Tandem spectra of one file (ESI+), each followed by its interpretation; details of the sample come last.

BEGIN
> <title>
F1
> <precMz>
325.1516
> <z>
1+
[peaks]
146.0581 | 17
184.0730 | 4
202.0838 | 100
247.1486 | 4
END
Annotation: Tentative composition C17H22N2NaO3+. Observed at 3.2 min.
Peaks:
202.0838 C10H13NNaO2+ (C7H9NO lost)
184.0730 C10H11NNaO+ (C7H11NO2 lost)
146.0581 C7H9NNaO+ (C10H13NO2 lost)

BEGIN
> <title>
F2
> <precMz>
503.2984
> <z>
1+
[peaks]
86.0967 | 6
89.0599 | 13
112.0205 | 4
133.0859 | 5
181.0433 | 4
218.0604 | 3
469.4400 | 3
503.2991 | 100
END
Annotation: Low-mass fragments fit 133.0859 C6H13O3+, 89.0599 C4H9O2+, 86.0967 C5H12N+. Commonly read as 133.0859 (polyethylene glycol unit), 89.0599 (polyethylene glycol unit), 86.0967 (leucine or isoleucine immonium), though other structures fit. Formula: undetermined. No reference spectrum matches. Observed at 3.2 min.

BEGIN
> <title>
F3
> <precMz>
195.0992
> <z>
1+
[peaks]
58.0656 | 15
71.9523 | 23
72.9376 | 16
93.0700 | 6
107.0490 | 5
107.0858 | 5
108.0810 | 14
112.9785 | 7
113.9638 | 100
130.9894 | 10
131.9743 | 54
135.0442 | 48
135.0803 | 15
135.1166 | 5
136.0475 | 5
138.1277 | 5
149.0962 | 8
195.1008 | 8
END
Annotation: Tentative composition C9H16NaO3+. Another ion of the same compound would help confirm this. Some main peaks are unassigned, so the spectrum may be mixed. Observed at 3.2 min.

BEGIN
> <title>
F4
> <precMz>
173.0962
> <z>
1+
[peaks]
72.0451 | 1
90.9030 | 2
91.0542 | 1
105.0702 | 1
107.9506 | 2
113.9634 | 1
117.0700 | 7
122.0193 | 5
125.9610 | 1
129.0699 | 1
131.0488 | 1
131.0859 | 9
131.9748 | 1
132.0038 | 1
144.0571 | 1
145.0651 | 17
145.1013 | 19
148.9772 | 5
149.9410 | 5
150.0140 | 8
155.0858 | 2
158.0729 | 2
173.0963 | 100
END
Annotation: Composition C12H13O+; not identified further. A better scan would help confirm this. Observed at 3.2 min.
Peaks:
173.0963 C12H13O+ precursor
158.0729 C11H10O+•
155.0858 C12H11+ (H2O lost)
145.1013 C11H13+ (CO lost)
145.0651 C10H9O+ (C2H4 lost)
131.0859 C10H11+ (C2H2O lost)
131.0488 C9H7O+ (C3H6 lost)
129.0699 C10H9+ (C2H4O lost)
117.0700 C9H9+ (C3H4O lost)
105.0702 C8H9+ (C4H4O lost)
91.0542 C7H7+ (C5H6O lost)

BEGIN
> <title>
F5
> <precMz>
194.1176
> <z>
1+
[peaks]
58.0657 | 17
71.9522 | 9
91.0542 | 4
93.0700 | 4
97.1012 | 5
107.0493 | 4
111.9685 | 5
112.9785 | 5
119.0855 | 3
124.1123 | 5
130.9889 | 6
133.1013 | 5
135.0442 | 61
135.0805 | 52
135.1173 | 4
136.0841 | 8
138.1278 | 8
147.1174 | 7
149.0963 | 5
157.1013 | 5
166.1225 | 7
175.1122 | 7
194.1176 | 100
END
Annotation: Composition C11H16NO2+; not identified further. A better scan would help confirm this. Observed at 3.2 min.
Peaks:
194.1176 C11H16NO2+ precursor
166.1225 C10H16NO+ (CO lost)
149.0963 C10H13O+ (CH3NO lost)
138.1278 C9H16N+ (C2O2 lost)
135.1173 C10H15+ (CHNO2 lost)
135.0805 C9H11O+ (C2H5NO lost)
135.0442 C8H7O2+ (C3H9N lost)
133.1013 C10H13+ (CH3NO2 lost)
124.1123 C8H14N+ (C3H2O2 lost)
119.0855 C9H11+ (C2H5NO2 lost)
107.0493 C7H7O+ (C4H9NO lost)
97.1012 C7H13+ (C4H3NO2 lost)
93.0700 C7H9+ (C4H7NO2 lost)
91.0542 C7H7+ (C4H9NO2 lost)
58.0657 C3H8N+ (C8H8O2 lost)

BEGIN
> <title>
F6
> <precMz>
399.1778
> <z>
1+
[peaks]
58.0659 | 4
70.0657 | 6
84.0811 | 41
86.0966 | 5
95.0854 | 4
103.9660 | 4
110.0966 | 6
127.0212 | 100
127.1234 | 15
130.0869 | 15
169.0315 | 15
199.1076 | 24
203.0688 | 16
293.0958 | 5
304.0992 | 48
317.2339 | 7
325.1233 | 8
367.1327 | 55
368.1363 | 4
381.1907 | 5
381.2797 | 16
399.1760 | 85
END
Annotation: Low-mass fragments fit 130.0869 C6H12NO2+, 127.1234 C7H15N2+, 110.0966 C7H12N+, 84.0811 C5H10N+, 70.0657 C4H8N+. Commonly read as 84.0811 (lysine or pipecolate immonium), though other structures fit. Formula: undetermined. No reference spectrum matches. Observed at 3.2 min.

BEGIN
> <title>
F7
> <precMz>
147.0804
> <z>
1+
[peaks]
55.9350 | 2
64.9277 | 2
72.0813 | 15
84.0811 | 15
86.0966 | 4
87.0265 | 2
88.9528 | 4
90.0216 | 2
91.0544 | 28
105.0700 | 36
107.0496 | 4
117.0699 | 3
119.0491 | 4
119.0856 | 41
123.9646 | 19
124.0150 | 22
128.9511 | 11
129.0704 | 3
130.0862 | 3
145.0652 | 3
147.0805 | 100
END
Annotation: Neutral losses: CO to 119.0856, C2H2O to 105.0700. Low-mass fragments fit 129.0704 C10H9+, 119.0856 C9H11+, 117.0699 C9H9+, 107.0496 C7H7O+, 105.0700 C8H9+, 91.0544 C7H7+, 86.0966 C5H12N+, 84.0811 C5H10N+, 72.0813 C4H10N+. Commonly read as 91.0544 (benzyl or tropylium), 84.0811 (lysine or pipecolate immonium), though other structures fit. Formula: undetermined. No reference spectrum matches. Observed at 3.2 min.

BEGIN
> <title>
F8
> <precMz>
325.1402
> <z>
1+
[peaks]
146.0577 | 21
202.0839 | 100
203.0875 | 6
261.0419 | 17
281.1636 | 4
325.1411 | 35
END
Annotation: Tentative composition C18H22NaO4+. Another ion of the same compound would help confirm this. Some main peaks are unassigned, so the spectrum may be mixed. Observed at 3.2 min.

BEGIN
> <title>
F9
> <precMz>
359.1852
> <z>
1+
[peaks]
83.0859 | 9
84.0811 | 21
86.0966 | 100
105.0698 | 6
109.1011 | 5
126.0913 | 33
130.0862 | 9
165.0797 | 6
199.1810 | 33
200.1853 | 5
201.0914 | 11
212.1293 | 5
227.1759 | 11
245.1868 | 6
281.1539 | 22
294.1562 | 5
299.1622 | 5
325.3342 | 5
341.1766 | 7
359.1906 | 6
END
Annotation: Low-mass fragments fit 130.0862 C6H12NO2+, 126.0913 C7H12NO+, 109.1011 C8H13+, 105.0698 C8H9+, 86.0966 C5H12N+, 84.0811 C5H10N+, 83.0859 C6H11+. Commonly read as 86.0966 (leucine or isoleucine immonium), 84.0811 (lysine or pipecolate immonium), though other structures fit. Formula: undetermined. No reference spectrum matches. Observed at 3.2 min.

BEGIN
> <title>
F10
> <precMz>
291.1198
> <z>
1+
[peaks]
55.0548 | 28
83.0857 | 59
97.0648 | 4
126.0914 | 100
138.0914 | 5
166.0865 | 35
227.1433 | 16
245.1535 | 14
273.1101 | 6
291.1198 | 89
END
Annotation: Low-mass fragments fit 126.0914 C7H12NO+, 83.0857 C6H11+, 55.0548 C4H7+. Ranked ion formulas (unconfirmed): C12H23N2O2S2+ 0.19; C11H19N2O7+ 0.09. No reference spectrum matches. Observed at 3.2 min.

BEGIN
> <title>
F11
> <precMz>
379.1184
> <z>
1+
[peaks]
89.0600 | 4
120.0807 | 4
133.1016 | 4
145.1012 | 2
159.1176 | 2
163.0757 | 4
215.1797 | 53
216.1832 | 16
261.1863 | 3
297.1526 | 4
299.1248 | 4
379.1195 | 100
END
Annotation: Ion C17H24NaO6S+, likely [M+Na]+ of C17H24O6S; structure open. Another ion of the same compound would help confirm this. Observed at 3.3 min.
Peaks:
379.1195 C17H24NaO6S+ precursor
299.1248 C16H20NaO4+ (CH4O2S lost)
215.1797 C16H23+ (CHNaO6S lost)
163.0757 C10H11O2+
159.1176 C12H15+
145.1012 C11H13+
133.1016 C10H13+
89.0600 C4H9O2+

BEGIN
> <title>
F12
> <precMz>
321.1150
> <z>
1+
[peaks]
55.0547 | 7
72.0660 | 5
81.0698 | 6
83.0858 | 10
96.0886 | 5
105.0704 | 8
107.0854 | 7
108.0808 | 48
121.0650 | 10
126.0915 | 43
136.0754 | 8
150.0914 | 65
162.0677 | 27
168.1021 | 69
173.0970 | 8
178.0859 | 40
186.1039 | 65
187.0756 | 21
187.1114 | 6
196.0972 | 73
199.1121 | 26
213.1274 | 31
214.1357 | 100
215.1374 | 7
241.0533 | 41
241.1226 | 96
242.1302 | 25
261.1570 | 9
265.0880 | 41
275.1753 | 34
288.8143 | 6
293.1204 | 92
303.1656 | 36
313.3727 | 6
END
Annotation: Neutral losses: CO to 293.1204. Low-mass fragments fit 121.0650 C8H9O+, 108.0808 C7H10N+, 107.0854 C8H11+, 105.0704 C8H9+, 83.0858 C6H11+, 81.0698 C6H9+, 55.0547 C4H7+. Formula: undetermined. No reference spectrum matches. Observed at 3.3 min.

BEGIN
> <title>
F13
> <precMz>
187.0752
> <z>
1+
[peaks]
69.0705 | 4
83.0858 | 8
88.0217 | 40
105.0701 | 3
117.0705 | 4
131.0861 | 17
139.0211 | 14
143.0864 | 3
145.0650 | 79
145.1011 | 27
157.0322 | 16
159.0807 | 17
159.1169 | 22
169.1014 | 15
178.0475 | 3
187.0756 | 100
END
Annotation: Tentative composition C12H11O2+. Observed at 3.3 min.

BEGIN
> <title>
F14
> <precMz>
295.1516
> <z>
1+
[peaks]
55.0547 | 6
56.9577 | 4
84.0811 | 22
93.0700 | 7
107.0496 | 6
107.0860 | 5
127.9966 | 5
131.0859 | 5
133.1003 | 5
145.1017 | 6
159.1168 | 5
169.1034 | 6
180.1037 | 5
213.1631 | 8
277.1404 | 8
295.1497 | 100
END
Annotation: Neutral losses: H2O to 277.1404. Low-mass fragments fit 159.1168 C12H15+, 145.1017 C11H13+, 131.0859 C10H11+, 107.0860 C8H11+, 93.0700 C7H9+, 84.0811 C5H10N+, 55.0547 C4H7+. Commonly read as 84.0811 (lysine or pipecolate immonium), though other structures fit. Formula: undetermined. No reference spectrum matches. Observed at 3.3 min.

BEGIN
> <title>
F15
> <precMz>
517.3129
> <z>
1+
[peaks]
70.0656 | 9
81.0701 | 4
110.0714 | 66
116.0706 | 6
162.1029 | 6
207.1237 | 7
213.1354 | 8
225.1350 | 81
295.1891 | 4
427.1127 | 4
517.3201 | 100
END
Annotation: Low-mass fragments fit 162.1029 C9H12N3+, 116.0706 C5H10NO2+, 110.0714 C5H8N3+, 70.0656 C4H8N+. Commonly read as 110.0714 (histidine immonium), though other structures fit. Ranked ion formulas (unconfirmed): C26H41N6O5+ 0.10. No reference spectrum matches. Observed at 3.3 min.

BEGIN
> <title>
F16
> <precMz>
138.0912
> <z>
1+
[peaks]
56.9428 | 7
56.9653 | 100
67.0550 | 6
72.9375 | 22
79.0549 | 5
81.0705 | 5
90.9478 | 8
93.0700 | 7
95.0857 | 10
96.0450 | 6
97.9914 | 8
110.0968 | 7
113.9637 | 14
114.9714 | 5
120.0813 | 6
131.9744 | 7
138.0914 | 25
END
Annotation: Composition C8H12NO+; not identified further. Some main peaks are unassigned, so the spectrum may be mixed. Observed at 3.3 min.

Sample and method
Source: Rattus norvegicus
MS platform: Q Exactive
Preparation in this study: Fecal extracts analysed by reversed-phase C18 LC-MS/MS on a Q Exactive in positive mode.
Sample metadata: treatment: prebiotic diet; material: feces; setting: normal light-dark cycle
Title: ONR Primary - Rat - fecal
MassIVE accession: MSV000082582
